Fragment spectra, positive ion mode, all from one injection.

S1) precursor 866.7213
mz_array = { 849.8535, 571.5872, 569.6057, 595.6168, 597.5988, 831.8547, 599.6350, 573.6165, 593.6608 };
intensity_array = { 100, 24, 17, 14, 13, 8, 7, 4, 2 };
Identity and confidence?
Ion formula probably C55H96NO6+. Some main peaks are unassigned, so the spectrum may be mixed. RT 1558 s.

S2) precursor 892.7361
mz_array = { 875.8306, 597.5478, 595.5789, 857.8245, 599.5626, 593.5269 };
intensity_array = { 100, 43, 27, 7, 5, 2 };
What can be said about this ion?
Ion formula probably C57H98NO6+. This scan alone may not settle the call. Some main peaks are unassigned, so the spectrum may be mixed. RT 1562 s.

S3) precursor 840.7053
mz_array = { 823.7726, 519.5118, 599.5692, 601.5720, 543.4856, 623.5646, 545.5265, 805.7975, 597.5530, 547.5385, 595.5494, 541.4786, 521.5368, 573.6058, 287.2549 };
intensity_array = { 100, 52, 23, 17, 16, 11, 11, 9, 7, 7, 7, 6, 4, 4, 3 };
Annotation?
Ion formula probably C53H94NO6+. This scan alone may not settle the call. RT 1565 s.

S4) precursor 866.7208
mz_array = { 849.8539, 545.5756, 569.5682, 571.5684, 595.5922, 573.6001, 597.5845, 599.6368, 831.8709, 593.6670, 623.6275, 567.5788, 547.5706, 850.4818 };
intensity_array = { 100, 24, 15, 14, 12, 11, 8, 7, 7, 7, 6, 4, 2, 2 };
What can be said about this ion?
Ion formula probably C55H96NO6+. Some main peaks are unassigned, so the spectrum may be mixed. RT 1566 s.

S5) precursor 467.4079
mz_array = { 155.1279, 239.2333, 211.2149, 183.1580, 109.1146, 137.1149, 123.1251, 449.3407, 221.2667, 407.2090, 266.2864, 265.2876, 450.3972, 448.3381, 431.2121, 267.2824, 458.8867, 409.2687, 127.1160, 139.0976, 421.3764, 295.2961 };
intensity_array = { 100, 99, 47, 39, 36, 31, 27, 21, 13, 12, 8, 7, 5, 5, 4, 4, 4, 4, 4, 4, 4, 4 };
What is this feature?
Ion formula probably C29H55O4+. This scan alone may not settle the call. RT 1569 s.

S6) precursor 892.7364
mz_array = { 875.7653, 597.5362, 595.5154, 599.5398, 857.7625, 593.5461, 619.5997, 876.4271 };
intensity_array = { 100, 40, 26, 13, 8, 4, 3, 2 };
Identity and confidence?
Ion formula probably C57H98NO6+. Some main peaks are unassigned, so the spectrum may be mixed. RT 1570 s.

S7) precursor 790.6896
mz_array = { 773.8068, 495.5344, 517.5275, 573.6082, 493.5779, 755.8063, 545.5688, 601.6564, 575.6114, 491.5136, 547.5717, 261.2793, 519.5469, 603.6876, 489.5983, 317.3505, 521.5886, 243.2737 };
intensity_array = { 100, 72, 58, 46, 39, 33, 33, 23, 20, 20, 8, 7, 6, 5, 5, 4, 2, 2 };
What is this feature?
The ion is C49H92NO6+. This scan alone may not settle the call. RT 1577 s.

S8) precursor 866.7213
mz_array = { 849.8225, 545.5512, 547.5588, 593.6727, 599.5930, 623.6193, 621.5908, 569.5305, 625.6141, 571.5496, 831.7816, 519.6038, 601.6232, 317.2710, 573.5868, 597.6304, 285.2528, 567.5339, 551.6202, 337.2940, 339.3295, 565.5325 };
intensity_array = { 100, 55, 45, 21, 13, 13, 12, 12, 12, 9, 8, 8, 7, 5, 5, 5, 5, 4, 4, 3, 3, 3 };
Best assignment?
Ion formula probably C55H96NO6+. RT 1577 s.

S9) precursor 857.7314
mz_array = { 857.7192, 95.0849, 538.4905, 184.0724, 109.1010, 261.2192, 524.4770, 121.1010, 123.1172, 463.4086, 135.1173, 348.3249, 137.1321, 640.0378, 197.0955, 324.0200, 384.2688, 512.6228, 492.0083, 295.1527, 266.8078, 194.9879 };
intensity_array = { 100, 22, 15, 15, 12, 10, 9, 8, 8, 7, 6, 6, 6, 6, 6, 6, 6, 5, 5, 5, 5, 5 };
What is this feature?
By mass alone: 137.1321 C10H17+, 135.1173 C10H15+, 123.1172 C9H15+, 121.1010 C9H13+, 109.1010 C8H13+, 95.0849 C7H11+. No confident formula. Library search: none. RT 1578 s.

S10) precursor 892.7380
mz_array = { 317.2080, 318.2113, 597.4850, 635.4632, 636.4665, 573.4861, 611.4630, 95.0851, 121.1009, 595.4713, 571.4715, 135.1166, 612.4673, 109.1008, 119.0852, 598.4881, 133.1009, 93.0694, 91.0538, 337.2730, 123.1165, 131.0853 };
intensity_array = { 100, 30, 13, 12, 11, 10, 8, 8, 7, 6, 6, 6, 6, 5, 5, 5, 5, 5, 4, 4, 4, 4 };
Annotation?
The ion is C57H98NO6+. RT 1580 s.

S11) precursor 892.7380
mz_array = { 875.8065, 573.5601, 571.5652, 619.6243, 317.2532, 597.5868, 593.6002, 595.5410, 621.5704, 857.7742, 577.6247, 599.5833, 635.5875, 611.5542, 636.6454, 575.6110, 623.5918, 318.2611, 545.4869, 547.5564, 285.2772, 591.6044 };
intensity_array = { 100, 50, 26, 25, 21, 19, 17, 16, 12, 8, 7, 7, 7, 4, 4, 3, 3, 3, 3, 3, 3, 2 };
annotation = ["", "C39H73O2+", "C36H75O4+", "", "", "", "C43H77+", "C41H71O2+", "", "", "C40H81O+", "", "", "C45H71+", "C45H82N+", "", "", "", "", "", "", ""]
Annotation?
Ion formula probably C57H98NO6+. RT 1581 s.

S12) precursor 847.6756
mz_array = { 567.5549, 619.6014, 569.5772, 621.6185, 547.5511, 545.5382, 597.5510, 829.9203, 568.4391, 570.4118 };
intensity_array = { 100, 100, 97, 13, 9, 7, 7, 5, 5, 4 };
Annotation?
The ion is C53H92NaO6+. This scan alone may not settle the call. RT 1583 s.

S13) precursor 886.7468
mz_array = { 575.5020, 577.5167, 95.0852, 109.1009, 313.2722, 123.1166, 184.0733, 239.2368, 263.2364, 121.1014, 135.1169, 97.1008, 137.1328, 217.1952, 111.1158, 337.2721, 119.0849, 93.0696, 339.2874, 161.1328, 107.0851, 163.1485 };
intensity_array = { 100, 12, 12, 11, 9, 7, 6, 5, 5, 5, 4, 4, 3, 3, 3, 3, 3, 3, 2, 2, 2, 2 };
annotation = ["C37H67O4+", "C37H69O4+", "C7H11+", "C8H13+", "C19H37O3+", "C9H15+", "", "C16H31O+", "C18H31O+", "C9H13+", "C10H15+", "C7H13+", "", "", "", "", "", "", "", "", "", ""]
What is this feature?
Ion C55H100NO7+, likely [M+NH4]+ of C55H96O7; structure open. Class: Glycerolipids. RT 1586 s.

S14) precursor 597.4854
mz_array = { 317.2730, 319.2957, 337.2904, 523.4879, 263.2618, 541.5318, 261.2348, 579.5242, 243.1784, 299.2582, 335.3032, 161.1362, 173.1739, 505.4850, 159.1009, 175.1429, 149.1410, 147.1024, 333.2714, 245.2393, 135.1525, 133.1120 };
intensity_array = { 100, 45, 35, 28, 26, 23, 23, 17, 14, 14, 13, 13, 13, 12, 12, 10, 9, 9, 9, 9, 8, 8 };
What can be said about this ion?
Ion formula probably C39H65O4+. This scan alone may not settle the call. RT 1592 s.

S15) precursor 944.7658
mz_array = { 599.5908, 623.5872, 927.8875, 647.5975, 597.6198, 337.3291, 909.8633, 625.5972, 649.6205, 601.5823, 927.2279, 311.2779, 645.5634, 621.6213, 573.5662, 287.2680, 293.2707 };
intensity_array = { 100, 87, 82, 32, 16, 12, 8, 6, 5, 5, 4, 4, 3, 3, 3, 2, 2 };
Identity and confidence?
Ion formula probably C61H102NO6+. This scan alone may not settle the call. Some main peaks are unassigned, so the spectrum may be mixed. RT 1594 s.

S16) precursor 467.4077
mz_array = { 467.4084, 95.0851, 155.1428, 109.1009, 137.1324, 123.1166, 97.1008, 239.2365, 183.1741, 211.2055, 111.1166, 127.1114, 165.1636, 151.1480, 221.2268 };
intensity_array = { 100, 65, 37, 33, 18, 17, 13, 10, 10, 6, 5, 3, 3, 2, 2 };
annotation = ["precursor", "C7H11+", "C10H19O+", "C8H13+", "C10H17+", "C9H15+", "C7H13+", "C16H31O+", "C12H23O+", "C14H27O+", "C8H15+", "C8H15O+", "C12H21+", "", ""]
Best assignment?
Ion formula probably C29H55O4+. Class: Glycerolipids. RT 1601 s.

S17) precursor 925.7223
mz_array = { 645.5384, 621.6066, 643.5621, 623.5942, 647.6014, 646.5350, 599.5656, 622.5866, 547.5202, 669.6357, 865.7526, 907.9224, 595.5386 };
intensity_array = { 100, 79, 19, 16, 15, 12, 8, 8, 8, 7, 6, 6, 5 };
annotation = ["", "", "", "C40H79O4+", "", "", "", "", "", "C42H85O5+", "", "", "C39H72NaO2+"]
What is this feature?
Ion C59H98NaO6+, likely [M+Na]+ of C59H98O6; structure open. Class: Glycerolipids. This scan alone may not settle the call. RT 1608 s.

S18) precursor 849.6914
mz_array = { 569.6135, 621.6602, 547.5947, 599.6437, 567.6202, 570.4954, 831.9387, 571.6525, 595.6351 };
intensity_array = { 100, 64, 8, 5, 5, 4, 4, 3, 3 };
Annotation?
The ion is C53H94NaO6+. This scan alone may not settle the call. RT 1610 s.

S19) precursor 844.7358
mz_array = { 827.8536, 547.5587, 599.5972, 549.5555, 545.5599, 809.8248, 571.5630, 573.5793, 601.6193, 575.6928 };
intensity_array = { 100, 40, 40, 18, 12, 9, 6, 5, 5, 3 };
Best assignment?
Ion formula probably C53H98NO6+. RT 1613 s.

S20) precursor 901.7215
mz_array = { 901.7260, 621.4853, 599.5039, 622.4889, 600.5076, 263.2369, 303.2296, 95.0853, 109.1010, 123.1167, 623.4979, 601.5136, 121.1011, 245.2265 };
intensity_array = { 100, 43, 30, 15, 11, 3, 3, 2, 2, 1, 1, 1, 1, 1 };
annotation = ["precursor", "", "C39H67O4+", "", "", "C18H31O+", "C18H32NaO2+", "C7H11+", "", "", "", "", "", ""]
Best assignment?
Ion formula probably C57H98NaO6+. RT 1614 s.

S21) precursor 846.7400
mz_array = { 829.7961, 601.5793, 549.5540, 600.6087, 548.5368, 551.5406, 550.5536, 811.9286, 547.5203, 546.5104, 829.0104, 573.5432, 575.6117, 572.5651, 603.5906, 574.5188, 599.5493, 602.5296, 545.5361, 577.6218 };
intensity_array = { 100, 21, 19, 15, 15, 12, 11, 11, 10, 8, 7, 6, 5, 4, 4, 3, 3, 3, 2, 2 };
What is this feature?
Ion formula probably C53H98NO6+. What was isolated is the M+2 isotope of that ion. RT 1616 s.

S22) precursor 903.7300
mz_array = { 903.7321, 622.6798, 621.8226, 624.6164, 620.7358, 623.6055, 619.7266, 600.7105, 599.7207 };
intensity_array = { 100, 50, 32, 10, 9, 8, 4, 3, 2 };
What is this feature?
The ion is C57H98NaO6+. What was isolated is the M+2 isotope of that ion. RT 1616 s.

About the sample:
Source: Homo sapiens
MS platform: LTQ Velos ETD
Study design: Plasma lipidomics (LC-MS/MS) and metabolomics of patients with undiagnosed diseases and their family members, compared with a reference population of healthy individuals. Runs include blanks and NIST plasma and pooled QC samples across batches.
Material: blood plasma
Method: LC-MS/MS lipidomics, positive mode
Dataset: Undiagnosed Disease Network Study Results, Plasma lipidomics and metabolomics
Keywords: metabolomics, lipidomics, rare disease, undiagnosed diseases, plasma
